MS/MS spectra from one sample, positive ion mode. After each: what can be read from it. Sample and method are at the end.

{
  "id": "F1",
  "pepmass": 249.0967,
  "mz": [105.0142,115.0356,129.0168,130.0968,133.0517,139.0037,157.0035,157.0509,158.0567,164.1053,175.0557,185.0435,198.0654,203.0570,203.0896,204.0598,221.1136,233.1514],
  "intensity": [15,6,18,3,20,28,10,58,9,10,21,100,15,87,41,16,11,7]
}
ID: The ion is C10H17O7+. A better scan would help confirm this. Retention time: 170 s.

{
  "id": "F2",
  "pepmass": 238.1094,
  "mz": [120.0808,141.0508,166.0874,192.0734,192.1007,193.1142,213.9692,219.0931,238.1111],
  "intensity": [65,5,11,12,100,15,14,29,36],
  "annotation": ["C8H10N+","","C9H12NO2+ loss of C3H4O2","","C11H14NO2+ loss of CH2O2","","","",""]
}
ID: [M+H]+ of C12H15NO4; best candidate, uncertain: N-lactoyl-phenylalanine, CC(O)C(=O)NC(Cc1ccccc1)C(=O)O. Retention time: 176 s.
Ranked candidates for C12H15NO4 [M+H]+: N-lactoyl-phenylalanine, CC(O)C(=O)NC(Cc1ccccc1)C(=O)O: 58%; 3-hydroxypropionyl phenylalanine, O=C(CCO)NC(Cc1ccccc1)C(=O)O: 7%; none of these: 35%

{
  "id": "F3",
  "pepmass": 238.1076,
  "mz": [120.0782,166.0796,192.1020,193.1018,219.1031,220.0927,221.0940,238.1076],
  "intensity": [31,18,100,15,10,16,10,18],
  "annotation": ["","","C11H14NO2+ loss of CH2O2","","","","","C12H16NO4+ precursor"]
}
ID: Ion C12H16NO4+, likely [M+H]+ of C12H15NO4; structure open. A better scan would help confirm this. Retention time: 176 s.
Ranked candidates for C12H15NO4 [M+H]+: N-lactoyl-phenylalanine, CC(O)C(=O)NC(Cc1ccccc1)C(=O)O: 29%; 3-hydroxypropionyl phenylalanine, O=C(CCO)NC(Cc1ccccc1)C(=O)O: 5%; none of these: 66%

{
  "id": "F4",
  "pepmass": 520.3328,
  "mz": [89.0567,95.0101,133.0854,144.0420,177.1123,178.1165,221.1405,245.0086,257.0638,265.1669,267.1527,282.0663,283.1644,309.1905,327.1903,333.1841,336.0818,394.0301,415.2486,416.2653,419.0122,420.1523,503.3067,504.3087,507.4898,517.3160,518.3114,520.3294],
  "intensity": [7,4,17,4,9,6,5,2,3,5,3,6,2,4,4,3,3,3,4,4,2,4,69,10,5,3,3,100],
  "annotation": ["","","C6H13O3+ (*CCOCCOCCO)","","C8H17O4+ (*CCOCCOCCOCCO)","","","","C11H13O7+","","","","","","","","","","","C21H38NO7+","","","C22H47O12+ loss of NH3","","","","","C22H50NO12+ precursor"]
}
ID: [M+NH4]+ of C22H46O12, probably undecaethylene glycol, OCCOCCOCCOCCOCCOCCOCCOCCOCCOCCOCCO. Class: Organooxygen compounds. Retention time: 177 s.
Ranked candidates for C22H46O12 [M+NH4]+: undecaethylene glycol, OCCOCCOCCOCCOCCOCCOCCOCCOCCOCCOCCO: 80%; none of these: 20%

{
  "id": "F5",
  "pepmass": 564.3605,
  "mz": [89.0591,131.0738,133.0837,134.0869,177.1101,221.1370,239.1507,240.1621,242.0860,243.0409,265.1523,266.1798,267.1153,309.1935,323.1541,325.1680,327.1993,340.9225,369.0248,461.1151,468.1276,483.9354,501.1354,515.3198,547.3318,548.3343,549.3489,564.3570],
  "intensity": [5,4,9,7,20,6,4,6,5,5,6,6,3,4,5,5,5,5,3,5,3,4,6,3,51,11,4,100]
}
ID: [M+NH4]+ of C24H50O13, probably dodecaethylene glycol, OCCOCCOCCOCCOCCOCCOCCOCCOCCOCCOCCOCCO. Retention time: 181 s.

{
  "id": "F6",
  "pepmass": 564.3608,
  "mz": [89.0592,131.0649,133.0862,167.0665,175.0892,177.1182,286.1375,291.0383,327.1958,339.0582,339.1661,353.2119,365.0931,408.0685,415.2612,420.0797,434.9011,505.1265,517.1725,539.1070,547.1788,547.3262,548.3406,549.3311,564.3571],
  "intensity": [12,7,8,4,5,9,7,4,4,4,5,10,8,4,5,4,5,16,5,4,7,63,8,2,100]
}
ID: The ion is C24H54NO13+. A better scan would help confirm this. Retention time: 183 s.

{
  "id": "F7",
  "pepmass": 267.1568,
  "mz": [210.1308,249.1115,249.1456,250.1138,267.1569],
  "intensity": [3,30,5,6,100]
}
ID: Best ion formula, uncertain: C15H23O4+. A better scan would help confirm this. Retention time: 184 s.

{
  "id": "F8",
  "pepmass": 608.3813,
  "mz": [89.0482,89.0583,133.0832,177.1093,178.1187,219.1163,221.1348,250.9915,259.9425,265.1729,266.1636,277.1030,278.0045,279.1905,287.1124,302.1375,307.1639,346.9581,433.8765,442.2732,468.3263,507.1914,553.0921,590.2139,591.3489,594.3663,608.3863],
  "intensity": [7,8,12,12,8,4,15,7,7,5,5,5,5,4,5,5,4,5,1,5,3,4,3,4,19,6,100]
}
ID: Best ion formula, uncertain: C26H58NO14+. Retention time: 186 s.

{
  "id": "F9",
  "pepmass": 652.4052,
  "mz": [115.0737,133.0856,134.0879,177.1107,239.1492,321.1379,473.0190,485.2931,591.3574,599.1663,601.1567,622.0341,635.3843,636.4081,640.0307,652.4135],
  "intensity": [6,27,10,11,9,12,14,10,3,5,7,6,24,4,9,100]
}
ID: Best ion formula, uncertain: C28H62NO15+. A better scan would help confirm this. Retention time: 188 s.

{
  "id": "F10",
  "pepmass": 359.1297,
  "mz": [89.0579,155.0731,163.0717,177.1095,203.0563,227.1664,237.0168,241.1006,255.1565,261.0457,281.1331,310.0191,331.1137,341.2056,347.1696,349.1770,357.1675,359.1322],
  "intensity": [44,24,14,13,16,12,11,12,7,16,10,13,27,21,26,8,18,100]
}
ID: Best ion formula, uncertain: C14H24NaO9+. This ion alone may not settle the call. Retention time: 189 s.

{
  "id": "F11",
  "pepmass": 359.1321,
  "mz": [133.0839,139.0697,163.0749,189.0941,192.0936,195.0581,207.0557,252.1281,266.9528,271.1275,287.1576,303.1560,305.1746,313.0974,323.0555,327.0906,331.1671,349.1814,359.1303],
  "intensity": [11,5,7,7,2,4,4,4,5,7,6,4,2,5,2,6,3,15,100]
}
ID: Best ion formula, uncertain: C14H24NaO9+. This ion alone may not settle the call. Retention time: 189 s.

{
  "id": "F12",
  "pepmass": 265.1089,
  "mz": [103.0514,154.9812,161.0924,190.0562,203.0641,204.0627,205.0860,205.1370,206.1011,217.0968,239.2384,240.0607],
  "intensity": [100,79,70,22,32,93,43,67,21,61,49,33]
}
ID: Best ion formula, uncertain: C14H17O5+. A better scan would help confirm this. Retention time: 195 s.

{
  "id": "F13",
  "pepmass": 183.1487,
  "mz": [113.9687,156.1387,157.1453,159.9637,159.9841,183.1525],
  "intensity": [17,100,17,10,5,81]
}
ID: Formula candidates: C10H19N2O+ 0.42. Losses from the precursor: HCN to 156.1387. Low-mass fragments fit 156.1387 C9H18NO+. Retention time: 201 s.

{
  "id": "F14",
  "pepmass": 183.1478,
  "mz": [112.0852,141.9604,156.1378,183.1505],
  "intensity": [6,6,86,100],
  "annotation": ["","","C9H18NO+ loss of HCN","C10H19N2O+ precursor"]
}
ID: Ion C10H19N2O+, likely [M+H]+ of C10H18N2O; structure open. A better scan would help confirm this. Retention time: 203 s.

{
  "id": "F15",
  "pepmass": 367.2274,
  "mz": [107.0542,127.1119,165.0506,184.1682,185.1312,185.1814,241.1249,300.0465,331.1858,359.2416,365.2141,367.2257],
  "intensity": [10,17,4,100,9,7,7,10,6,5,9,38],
  "annotation": ["","C8H15O+","","C11H22NO+","C14H17+","","C13H21O2S+","","","","","C16H35N2O5S+ precursor"]
}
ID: Best ion formula, uncertain: C16H35N2O5S+. Retention time: 204 s.
Ranked candidates for C16H34N2O5S [M+H]+: CCCCCCCC(=O)NCCC[N+](C)(C)CC(O)CS(=O)(=O)[O-]: 42%; none of these: 58%

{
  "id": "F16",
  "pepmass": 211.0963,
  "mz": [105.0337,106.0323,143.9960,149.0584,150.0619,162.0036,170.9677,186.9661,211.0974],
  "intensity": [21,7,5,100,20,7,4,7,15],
  "annotation": ["C7H5O+ benzoyl","","","C9H9O2+ (*CCOC(=O)c1ccccc1)","","","","","C11H15O4+ precursor"]
}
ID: [M+H]+ of C11H14O4, probably 2-(2-Hydroxyethoxy)ethyl benzoate, O=C(OCCOCCO)c1ccccc1. Class: Benzene and substituted derivatives. A better scan would help confirm this. Retention time: 205 s.
Ranked candidates for C11H14O4 [M+H]+: 2-(2-Hydroxyethoxy)ethyl benzoate, O=C(OCCOCCO)c1ccccc1: 76%; none of these: 24%

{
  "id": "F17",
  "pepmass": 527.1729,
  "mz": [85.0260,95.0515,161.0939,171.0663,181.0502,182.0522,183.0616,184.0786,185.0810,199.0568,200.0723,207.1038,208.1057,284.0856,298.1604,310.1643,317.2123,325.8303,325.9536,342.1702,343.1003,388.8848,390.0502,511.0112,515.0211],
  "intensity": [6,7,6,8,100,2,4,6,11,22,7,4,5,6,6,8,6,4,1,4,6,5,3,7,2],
  "annotation": ["","","","C8H11O4+","C9H9O4+","","","","C9H13O4+","","","","","","","","C20H29O3+","","","","C15H19O9+","","","",""]
}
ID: Best ion formula, uncertain: C24H31O13+. Retention time: 206 s.
Ranked candidates for C24H30O13 [M+H]+: COc1cc(C(=O)OCC2OC(Oc3cc(OC)c(OC)c(OC)c3)C(O)C(O)C2O)cc(OC)c1O: 21%; none of these: 79%

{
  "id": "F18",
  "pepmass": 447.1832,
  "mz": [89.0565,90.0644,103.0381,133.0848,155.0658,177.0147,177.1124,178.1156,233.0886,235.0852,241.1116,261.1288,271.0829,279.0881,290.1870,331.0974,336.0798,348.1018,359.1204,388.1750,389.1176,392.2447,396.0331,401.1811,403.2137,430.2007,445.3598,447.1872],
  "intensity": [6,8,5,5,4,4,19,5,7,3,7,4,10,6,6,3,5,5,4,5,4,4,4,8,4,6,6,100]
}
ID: Best ion formula, uncertain: C20H31O11+. A better scan would help confirm this. Retention time: 206 s.

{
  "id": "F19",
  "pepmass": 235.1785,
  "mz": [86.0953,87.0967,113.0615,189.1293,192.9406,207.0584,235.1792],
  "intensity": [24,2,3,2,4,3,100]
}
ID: Formula candidates: C14H23N2O+ 0.13. Low-mass fragments fit 86.0953 C5H12N+. Often a marker: 86.0953 (leucine or isoleucine immonium); isomers are possible. Retention time: 220 s.

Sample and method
Source: Homo sapiens
MS platform: maXis
Preparation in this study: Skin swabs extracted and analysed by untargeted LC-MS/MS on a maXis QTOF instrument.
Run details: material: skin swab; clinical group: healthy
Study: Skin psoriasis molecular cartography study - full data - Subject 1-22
